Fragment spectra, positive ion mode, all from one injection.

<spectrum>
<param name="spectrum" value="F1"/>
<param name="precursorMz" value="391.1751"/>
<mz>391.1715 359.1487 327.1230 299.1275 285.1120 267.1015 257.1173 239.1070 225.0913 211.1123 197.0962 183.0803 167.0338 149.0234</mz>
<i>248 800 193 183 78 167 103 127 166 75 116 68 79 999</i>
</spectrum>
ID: Likely formula C21H26O7 ([M+H]+, ion C21H27O7+). It comes off at 8.6 min.
Peaks:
  149.0234: C8H5O3+
  167.0338: C8H7O4+
  183.0803: C13H11O+
  197.0962: C14H13O+
  211.1123: C15H15O+
  225.0913: C15H13O2+
  239.1070: C16H15O2+
  257.1173: C16H17O3+
  285.1120: C17H17O4+
  299.1275: C18H19O4+ loss of C3H8O3
  327.1230: C19H19O5+ loss of C2H8O2
  359.1487: C20H23O6+ loss of CH4O

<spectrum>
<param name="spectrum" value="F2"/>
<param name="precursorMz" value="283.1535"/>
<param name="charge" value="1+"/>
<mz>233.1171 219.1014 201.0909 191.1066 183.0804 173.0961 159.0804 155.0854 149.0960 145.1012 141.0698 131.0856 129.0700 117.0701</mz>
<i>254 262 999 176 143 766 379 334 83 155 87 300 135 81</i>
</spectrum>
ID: Likely formula C15H22O5 ([M+H]+, ion C15H23O5+). It comes off at 8.6 min.
Peaks:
  117.0701: C9H9+
  129.0700: C10H9+
  131.0856: C10H11+
  141.0698: C11H9+
  145.1012: C11H13+
  149.0960: C10H13O+
  155.0854: C12H11+
  173.0961: C12H13O+
  183.0804: C13H11O+
  191.1066: C12H15O2+ loss of C3H8O3
  201.0909: C13H13O2+ loss of C2H10O3
  219.1014: C13H15O3+ loss of C2H8O2
  233.1171: C14H17O3+ loss of CH6O2

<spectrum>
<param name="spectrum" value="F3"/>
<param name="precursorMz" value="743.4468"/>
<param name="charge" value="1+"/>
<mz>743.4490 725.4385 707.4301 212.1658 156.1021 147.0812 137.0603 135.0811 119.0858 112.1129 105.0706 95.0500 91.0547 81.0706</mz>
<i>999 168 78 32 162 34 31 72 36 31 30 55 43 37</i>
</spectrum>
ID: Neutral losses: H2O to 725.4385, 2 H2O to 707.4301. Ranked ion formulas (unconfirmed): C41H63N2O10+ (score 0.64, explains 88%). Top candidate: [M+H]+ of C41H62N2O10. Assuming C41H63N2O10+: fragment formulas: 725.4385 C41H61N2O9+, 707.4301 C41H59N2O8+, 212.1658 C12H22NO2+, 156.1021 C8H14NO2+, 147.0812 C10H11O+, 137.0603 C8H9O2+, 135.0811 C9H11O+, 119.0858 C9H11+, 112.1129 C7H14N+, 105.0706 C8H9+, 95.0500 C6H7O+, 91.0547 C7H7+, 81.0706 C6H9+. It comes off at 8.6 min.

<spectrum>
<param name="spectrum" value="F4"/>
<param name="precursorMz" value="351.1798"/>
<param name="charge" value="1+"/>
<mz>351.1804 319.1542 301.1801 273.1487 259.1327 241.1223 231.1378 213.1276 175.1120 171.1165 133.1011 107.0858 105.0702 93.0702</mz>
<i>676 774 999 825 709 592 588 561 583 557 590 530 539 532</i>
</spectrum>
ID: Likely formula C19H26O6 ([M+H]+, ion C19H27O6+). It comes off at 8.7 min.
Peaks:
  93.0702: C7H9+
  105.0702: C8H9+
  107.0858: C8H11+
  133.1011: C10H13+
  171.1165: C13H15+
  175.1120: C12H15O+
  213.1276: C15H17O+
  231.1378: C15H19O2+
  241.1223: C16H17O2+
  259.1327: C16H19O3+ loss of C3H8O3
  273.1487: C17H21O3+ loss of C2H6O3
  319.1542: C18H23O5+ loss of CH4O
  351.1804: precursor

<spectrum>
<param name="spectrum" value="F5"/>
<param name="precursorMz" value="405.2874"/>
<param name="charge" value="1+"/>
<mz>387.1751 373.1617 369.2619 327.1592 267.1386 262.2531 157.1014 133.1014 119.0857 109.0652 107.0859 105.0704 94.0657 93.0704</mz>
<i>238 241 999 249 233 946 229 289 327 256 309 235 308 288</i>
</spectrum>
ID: Fragments with one fitting formula: 157.1014 C12H13+, 133.1014 C10H13+, 119.0857 C9H11+, 109.0652 C7H9O+, 107.0859 C8H11+, 105.0704 C8H9+, 94.0657 C6H8N+, 93.0704 C7H9+. It comes off at 8.7 min.

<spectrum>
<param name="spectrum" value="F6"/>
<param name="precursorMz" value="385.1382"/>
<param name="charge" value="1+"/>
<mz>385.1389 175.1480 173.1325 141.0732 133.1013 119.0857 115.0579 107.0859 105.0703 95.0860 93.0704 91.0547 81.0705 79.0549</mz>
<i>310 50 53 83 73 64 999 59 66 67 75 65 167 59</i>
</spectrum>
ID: Fragments with one fitting formula: 173.1325 C13H17+, 133.1013 C10H13+, 119.0857 C9H11+, 107.0859 C8H11+, 105.0703 C8H9+, 95.0860 C7H11+, 93.0704 C7H9+, 91.0547 C7H7+, 81.0705 C6H9+, 79.0549 C6H7+. Ranked ion formulas (unconfirmed): C23H26ClOS+ (score 0.13, explains 92%). It comes off at 8.7 min.

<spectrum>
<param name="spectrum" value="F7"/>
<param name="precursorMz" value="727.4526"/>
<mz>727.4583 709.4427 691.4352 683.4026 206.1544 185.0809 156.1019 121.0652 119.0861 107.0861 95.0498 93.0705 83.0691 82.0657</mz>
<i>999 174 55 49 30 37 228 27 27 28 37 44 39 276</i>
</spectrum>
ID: Neutral losses: 2 H2O to 691.4352. Ranked ion formulas (unconfirmed): C41H63N2O9+ (score 0.53, explains 92%). Top candidate: [M+H]+ of C41H62N2O9. Assuming C41H63N2O9+: main product ions: 709.4427 C41H61N2O8+, 691.4352 C41H59N2O7+, 206.1544 C13H20NO+, 185.0809 C9H13O4+, 156.1019 C8H14NO2+, 121.0652 C8H9O+, 119.0861 C9H11+, 107.0861 C8H11+, 95.0498 C6H7O+, 93.0705 C7H9+, 82.0657 C5H8N+. It comes off at 8.7 min.

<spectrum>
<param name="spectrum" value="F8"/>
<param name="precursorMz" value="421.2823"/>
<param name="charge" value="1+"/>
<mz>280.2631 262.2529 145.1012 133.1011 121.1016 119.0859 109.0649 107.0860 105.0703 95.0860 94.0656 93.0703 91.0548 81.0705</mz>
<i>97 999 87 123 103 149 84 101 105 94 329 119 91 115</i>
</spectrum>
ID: Tentative composition C20H42N2O5P+. It comes off at 8.7 min.
Peaks:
  81.0705: C6H9+
  91.0548: C7H7+
  93.0703: C7H9+
  94.0656: C6H8N+
  95.0860: C7H11+
  105.0703: C8H9+
  107.0860: C8H11+
  109.0649: C7H9O+
  119.0859: C9H11+
  121.1016: C9H13+
  133.1011: C10H13+
  145.1012: C11H13+
  262.2529: C18H32N+

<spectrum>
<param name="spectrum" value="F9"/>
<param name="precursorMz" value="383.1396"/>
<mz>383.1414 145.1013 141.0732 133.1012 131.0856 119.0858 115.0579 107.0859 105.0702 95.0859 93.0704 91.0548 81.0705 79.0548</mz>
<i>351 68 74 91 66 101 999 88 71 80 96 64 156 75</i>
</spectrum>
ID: Fragments with one fitting formula: 145.1013 C11H13+, 133.1012 C10H13+, 131.0856 C10H11+, 119.0858 C9H11+, 107.0859 C8H11+, 105.0702 C8H9+, 95.0859 C7H11+, 93.0704 C7H9+, 91.0548 C7H7+, 81.0705 C6H9+, 79.0548 C6H7+. Ranked ion formulas (unconfirmed): C19H24N2NaO3S+ (score 0.09, explains 92%). It comes off at 8.7 min.

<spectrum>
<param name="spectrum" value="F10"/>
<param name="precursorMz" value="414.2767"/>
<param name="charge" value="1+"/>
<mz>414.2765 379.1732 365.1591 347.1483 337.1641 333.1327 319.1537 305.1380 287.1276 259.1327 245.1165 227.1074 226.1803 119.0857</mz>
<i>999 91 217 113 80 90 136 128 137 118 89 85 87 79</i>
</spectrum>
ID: Fragments with one fitting formula: 119.0857 C9H11+. It comes off at 8.7 min.

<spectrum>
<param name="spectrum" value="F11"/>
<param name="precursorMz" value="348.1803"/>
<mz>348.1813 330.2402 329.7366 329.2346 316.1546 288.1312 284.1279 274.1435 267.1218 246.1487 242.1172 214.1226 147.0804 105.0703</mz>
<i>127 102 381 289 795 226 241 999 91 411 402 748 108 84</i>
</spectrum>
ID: Likely formula C19H25NO5 ([M+H]+, ion C19H26NO5+). It comes off at 8.7 min.

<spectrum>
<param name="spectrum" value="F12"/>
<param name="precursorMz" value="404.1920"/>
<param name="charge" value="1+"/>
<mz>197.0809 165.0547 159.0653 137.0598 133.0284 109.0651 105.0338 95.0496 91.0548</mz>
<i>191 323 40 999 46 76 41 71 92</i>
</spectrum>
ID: Tentative composition C18H30NO9+. It comes off at 8.8 min.
Peaks:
  91.0548: C7H7+
  95.0496: C6H7O+
  105.0338: C7H5O+
  109.0651: C7H9O+
  133.0284: C8H5O2+
  137.0598: C8H9O2+
  165.0547: C9H9O3+
  197.0809: C10H13O4+

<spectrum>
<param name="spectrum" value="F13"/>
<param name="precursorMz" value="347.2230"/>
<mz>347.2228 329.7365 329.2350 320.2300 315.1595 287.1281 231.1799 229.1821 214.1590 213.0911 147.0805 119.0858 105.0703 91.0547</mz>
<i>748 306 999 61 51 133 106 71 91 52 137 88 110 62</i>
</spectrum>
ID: Tentative composition C21H31O4+. Much of the strong signal is not assigned to this ion. It comes off at 8.8 min.

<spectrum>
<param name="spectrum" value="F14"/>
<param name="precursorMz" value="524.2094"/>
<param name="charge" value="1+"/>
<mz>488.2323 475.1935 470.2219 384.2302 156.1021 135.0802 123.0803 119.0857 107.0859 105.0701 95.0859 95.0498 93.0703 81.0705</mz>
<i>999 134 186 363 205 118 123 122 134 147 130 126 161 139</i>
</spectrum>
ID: Tentative composition C23H35NNaO11+. This ion alone may not settle the call. It comes off at 8.8 min.

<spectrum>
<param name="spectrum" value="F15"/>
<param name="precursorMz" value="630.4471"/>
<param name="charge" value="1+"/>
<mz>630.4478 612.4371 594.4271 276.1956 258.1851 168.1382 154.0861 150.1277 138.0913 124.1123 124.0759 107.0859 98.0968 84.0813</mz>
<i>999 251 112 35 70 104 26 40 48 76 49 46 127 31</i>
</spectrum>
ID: Likely formula C36H59N3O6 ([M+H]+, ion C36H60N3O6+). It comes off at 8.9 min.
Peaks:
  84.0813: C5H10N+
  98.0968: C6H12N+
  107.0859: C8H11+
  124.0759: C7H10NO+
  124.1123: C8H14N+
  138.0913: C8H12NO+
  150.1277: C10H16N+
  154.0861: C8H12NO2+
  168.1382: C10H18NO+
  258.1851: C17H24NO+
  276.1956: C17H26NO2+
  594.4271: C36H56N3O4+ loss of 2 H2O
  612.4371: C36H58N3O5+ loss of H2O
  630.4478: precursor

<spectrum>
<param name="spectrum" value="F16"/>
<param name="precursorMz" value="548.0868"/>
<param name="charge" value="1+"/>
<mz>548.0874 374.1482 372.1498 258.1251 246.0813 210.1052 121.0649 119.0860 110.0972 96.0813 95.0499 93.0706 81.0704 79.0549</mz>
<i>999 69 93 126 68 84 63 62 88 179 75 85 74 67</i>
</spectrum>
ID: Fragments with one fitting formula: 121.0649 C8H9O+, 119.0860 C9H11+, 110.0972 C7H12N+, 96.0813 C6H10N+, 95.0499 C6H7O+, 93.0706 C7H9+, 81.0704 C6H9+, 79.0549 C6H7+. It comes off at 8.9 min.

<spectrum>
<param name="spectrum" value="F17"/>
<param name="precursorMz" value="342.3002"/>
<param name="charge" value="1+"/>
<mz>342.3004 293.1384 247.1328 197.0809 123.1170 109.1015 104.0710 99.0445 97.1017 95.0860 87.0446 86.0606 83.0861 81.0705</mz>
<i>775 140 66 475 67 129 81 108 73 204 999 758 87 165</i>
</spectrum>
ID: Likely formula C20H39NO3 ([M+H]+, ion C20H40NO3+). It comes off at 8.9 min.
Peaks:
  81.0705: C6H9+
  83.0861: C6H11+
  86.0606: C4H8NO+
  87.0446: C4H7O2+
  95.0860: C7H11+
  97.1017: C7H13+
  99.0445: C5H7O2+
  104.0710: C4H10NO2+
  109.1015: C8H13+
  123.1170: C9H15+
  342.3004: precursor

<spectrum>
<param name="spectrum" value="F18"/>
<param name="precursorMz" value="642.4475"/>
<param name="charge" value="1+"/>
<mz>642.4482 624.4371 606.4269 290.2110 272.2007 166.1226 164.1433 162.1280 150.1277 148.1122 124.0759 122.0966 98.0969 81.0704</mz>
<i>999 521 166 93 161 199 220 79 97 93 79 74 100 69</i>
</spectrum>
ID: Tentative composition C37H60N3O6+. It comes off at 9.0 min.
Peaks:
  81.0704: C6H9+
  98.0969: C6H12N+
  122.0966: C8H12N+
  124.0759: C7H10NO+
  148.1122: C10H14N+
  150.1277: C10H16N+
  162.1280: C11H16N+
  164.1433: C11H18N+
  166.1226: C10H16NO+
  272.2007: C18H26NO+
  606.4269: C37H56N3O4+ loss of 2 H2O
  624.4371: C37H58N3O5+ loss of H2O
  642.4482: precursor

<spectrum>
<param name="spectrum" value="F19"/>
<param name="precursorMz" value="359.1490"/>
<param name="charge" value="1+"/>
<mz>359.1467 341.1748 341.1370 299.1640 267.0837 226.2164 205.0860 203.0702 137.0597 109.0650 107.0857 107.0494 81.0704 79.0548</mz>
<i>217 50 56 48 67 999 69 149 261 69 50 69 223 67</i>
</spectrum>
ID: The ion is C20H23O6+. It comes off at 9.0 min.

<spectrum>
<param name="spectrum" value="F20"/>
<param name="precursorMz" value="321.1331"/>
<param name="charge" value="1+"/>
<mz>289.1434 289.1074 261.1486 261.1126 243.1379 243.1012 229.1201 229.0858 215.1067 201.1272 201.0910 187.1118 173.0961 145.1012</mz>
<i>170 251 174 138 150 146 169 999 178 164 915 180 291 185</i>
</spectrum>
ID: Likely formula C17H20O6 ([M+H]+, ion C17H21O6+). It comes off at 9.0 min.
Peaks:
  145.1012: C11H13+
  173.0961: C12H13O+
  187.1118: C13H15O+
  201.0910: C13H13O2+
  201.1272: C14H17O+
  215.1067: C14H15O2+
  229.0858: C14H13O3+ loss of C3H8O3
  243.1379: C16H19O2+ loss of CH2O4
  261.1126: C15H17O4+ loss of C2H4O2
  289.1074: C16H17O5+ loss of CH4O

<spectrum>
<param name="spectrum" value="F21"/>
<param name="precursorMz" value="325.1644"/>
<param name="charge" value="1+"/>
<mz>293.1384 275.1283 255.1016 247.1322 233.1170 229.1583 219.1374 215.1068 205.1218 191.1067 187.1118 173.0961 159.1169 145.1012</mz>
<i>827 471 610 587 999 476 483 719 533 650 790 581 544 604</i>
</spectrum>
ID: Likely formula C17H24O6 ([M+H]+, ion C17H25O6+). It comes off at 9.0 min.
Peaks:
  145.1012: C11H13+
  159.1169: C12H15+
  173.0961: C12H13O+
  187.1118: C13H15O+
  191.1067: C12H15O2+
  215.1068: C14H15O2+
  233.1170: C14H17O3+ loss of C3H8O3
  255.1016: C16H15O3+ loss of CH10O3
  275.1283: C16H19O4+ loss of CH6O2
  293.1384: C16H21O5+ loss of CH4O

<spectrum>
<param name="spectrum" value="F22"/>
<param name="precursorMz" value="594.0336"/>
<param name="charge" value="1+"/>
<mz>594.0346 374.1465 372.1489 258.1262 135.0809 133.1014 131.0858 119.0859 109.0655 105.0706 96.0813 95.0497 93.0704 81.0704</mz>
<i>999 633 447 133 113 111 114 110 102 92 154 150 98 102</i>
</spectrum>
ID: Fragments with one fitting formula: 135.0809 C9H11O+, 133.1014 C10H13+, 131.0858 C10H11+, 119.0859 C9H11+, 109.0655 C7H9O+, 105.0706 C8H9+, 96.0813 C6H10N+, 95.0497 C6H7O+, 93.0704 C7H9+, 81.0704 C6H9+. It comes off at 9.0 min.

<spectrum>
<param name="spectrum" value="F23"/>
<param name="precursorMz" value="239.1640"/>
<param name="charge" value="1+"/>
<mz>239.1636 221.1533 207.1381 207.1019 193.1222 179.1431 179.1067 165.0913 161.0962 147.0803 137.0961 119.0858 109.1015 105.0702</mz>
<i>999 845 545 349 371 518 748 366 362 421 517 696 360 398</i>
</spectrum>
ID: The ion is C14H23O3+. It comes off at 9.1 min.
Peaks:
  105.0702: C8H9+
  109.1015: C8H13+
  119.0858: C9H11+
  137.0961: C9H13O+
  161.0962: C11H13O+ loss of C3H10O2
  165.0913: C10H13O2+ loss of C4H10O
  179.1067: C11H15O2+ loss of C3H8O
  179.1431: C12H19O+ loss of C2H4O2
  193.1222: C12H17O2+ loss of C2H6O
  207.1381: C13H19O2+ loss of CH4O
  239.1636: precursor

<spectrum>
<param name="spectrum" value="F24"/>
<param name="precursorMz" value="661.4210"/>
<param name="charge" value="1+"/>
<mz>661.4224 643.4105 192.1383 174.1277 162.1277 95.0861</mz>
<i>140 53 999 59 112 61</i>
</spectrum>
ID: Ranked ion formulas (unconfirmed): C40H57N2O6+ (score 0.64, explains 100%). Top candidate: [M+H]+ of C40H56N2O6. Assuming C40H57N2O6+: assigned ions: 643.4105 C40H55N2O5+, 192.1383 C12H18NO+, 174.1277 C12H16N+, 162.1277 C11H16N+, 95.0861 C7H11+. It comes off at 9.1 min.

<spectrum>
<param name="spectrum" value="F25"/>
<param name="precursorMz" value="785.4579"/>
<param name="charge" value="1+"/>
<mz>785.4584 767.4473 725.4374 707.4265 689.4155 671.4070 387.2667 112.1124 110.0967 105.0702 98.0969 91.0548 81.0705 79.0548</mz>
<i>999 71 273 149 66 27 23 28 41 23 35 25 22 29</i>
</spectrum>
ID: Fragments with one fitting formula: 112.1124 C7H14N+, 110.0967 C7H12N+, 105.0702 C8H9+, 98.0969 C6H12N+, 91.0548 C7H7+, 81.0705 C6H9+, 79.0548 C6H7+. It comes off at 9.1 min.

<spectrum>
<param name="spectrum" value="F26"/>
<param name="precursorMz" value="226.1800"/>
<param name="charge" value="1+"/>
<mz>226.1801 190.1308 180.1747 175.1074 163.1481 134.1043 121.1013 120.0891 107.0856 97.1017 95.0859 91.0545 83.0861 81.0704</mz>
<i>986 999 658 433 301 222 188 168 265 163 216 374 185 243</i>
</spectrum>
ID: Likely formula C13H23NO2 ([M+H]+, ion C13H24NO2+). It comes off at 9.2 min.
Peaks:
  81.0704: C6H9+
  83.0861: C6H11+
  91.0545: C7H7+
  95.0859: C7H11+
  97.1017: C7H13+
  107.0856: C8H11+
  121.1013: C9H13+
  163.1481: C12H19+ loss of CH5NO2
  180.1747: C12H22N+ loss of CH2O2
  226.1801: precursor

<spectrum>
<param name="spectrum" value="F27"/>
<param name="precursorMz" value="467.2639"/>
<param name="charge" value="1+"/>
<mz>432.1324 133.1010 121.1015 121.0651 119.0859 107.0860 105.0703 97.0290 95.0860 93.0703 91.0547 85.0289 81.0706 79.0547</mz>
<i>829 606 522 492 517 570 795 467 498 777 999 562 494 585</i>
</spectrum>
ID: Likely the lipid MGMG 16:4 (C25H40O9, [M+H-H2O]+). It comes off at 9.2 min.
Peaks:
  79.0547: C6H7+
  81.0706: C6H9+
  85.0289: C4H5O2+
  91.0547: C7H7+
  93.0703: C7H9+
  95.0860: C7H11+
  97.0290: C5H5O2+
  105.0703: C8H9+
  107.0860: C8H11+
  119.0859: C9H11+
  121.0651: C8H9O+
  121.1015: C9H13+
  133.1010: C10H13+

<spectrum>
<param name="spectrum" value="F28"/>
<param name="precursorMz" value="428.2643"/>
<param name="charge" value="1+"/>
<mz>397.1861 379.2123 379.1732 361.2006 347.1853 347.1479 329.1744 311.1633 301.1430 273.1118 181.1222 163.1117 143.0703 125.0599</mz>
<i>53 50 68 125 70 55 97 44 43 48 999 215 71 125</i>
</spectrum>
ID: Likely formula C22H34O7 ([M+NH4]+, ion C22H38NO7+). It comes off at 9.2 min.
Peaks:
  125.0599: C7H9O2+
  143.0703: C7H11O3+
  163.1117: C11H15O+
  181.1222: C11H17O2+
  347.1853: C20H27O5+ loss of C2H11NO2
  379.2123: C21H31O6+ loss of CH7NO

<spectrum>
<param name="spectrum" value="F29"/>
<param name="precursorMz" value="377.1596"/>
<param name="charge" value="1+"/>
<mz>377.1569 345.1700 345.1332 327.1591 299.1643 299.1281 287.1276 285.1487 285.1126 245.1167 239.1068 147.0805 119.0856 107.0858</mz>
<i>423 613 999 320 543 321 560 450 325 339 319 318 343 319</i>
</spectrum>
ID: Likely formula C20H24O7 ([M+H]+, ion C20H25O7+). It comes off at 9.3 min.
Peaks:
  107.0858: C8H11+
  119.0856: C9H11+
  147.0805: C10H11O+
  239.1068: C16H15O2+
  285.1126: C17H17O4+ loss of C3H8O3
  285.1487: C18H21O3+ loss of C2H4O4
  287.1276: C17H19O4+ loss of C3H6O3
  299.1281: C18H19O4+ loss of C2H6O3
  299.1643: C19H23O3+ loss of CH2O4
  345.1332: C19H21O6+ loss of CH4O
  377.1569: precursor

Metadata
Source given for the study: environmental samples
MS platform: Q Exactive
Setting: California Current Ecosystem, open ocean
Material: seawater dissolved organic matter
Extract: solid-phase extraction, PPL cartridge
Dataset: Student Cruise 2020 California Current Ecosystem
